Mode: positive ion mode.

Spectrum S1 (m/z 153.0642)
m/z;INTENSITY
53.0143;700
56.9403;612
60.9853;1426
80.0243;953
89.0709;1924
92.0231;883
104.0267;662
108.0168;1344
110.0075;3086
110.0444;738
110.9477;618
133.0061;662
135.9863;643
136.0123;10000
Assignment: Ion formula probably C7H9N2O2+. This scan alone may not settle the call. Much of the strong signal is not assigned to this ion. Retention time: 50 s.

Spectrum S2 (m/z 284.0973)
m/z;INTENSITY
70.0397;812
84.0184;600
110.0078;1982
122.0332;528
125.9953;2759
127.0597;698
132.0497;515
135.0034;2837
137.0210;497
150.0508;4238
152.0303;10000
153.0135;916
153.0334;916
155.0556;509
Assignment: C10H14N5O5+; most likely C10H13N5O5 as [M+H]+. No structure assigned. This scan alone may not settle the call. Retention time: 57 s.
Chance of each structure for C10H13N5O5 [M+H]+: Guanosine, Nc1nc2c(ncn2C2OC(CO)C(O)C2O)c(=O)[nH]1 (0.31) | something else (0.69)

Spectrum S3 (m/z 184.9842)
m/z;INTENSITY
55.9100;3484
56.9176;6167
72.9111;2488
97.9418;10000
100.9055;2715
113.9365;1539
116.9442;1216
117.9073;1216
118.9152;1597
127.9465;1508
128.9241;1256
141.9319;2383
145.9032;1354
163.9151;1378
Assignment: Reads as inorganic or metal-containing ion. Retention time: 79 s.

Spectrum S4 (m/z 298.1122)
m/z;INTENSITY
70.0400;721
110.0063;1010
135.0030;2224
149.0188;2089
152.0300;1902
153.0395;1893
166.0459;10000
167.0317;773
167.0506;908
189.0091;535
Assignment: Ion formula probably C11H16N5O5+. Retention time: 92 s.

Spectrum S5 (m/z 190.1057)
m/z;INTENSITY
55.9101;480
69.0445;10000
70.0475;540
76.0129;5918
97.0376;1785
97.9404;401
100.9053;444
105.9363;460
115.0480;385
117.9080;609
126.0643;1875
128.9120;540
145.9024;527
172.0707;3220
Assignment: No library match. No confident formula. Retention time: 94 s.

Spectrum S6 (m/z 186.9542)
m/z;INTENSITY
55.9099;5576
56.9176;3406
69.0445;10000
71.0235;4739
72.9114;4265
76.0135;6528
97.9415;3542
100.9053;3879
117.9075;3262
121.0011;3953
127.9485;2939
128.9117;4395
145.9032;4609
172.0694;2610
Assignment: Reads as inorganic or metal-containing ion. Retention time: 108 s.

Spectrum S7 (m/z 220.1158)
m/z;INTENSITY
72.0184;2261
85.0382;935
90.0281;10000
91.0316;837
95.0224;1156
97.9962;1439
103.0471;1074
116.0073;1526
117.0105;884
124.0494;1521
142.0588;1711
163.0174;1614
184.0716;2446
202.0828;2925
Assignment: Ion formula probably C9H18NO5+. This scan alone may not settle the call. Much of the strong signal is not assigned to this ion. Retention time: 114 s.

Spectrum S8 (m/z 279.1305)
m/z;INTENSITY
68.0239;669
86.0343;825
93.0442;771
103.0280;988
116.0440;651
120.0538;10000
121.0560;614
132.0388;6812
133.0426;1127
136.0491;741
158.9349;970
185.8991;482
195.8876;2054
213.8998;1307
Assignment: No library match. No confident formula. Retention time: 164 s.

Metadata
Sample origin: Mus musculus
Instrument: impact II
Method: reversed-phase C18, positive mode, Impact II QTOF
Title: Analysis of dietary 13C6 isotope tracing through untargeted metabolomics - Reversephasepositive part
Tags: Kidney
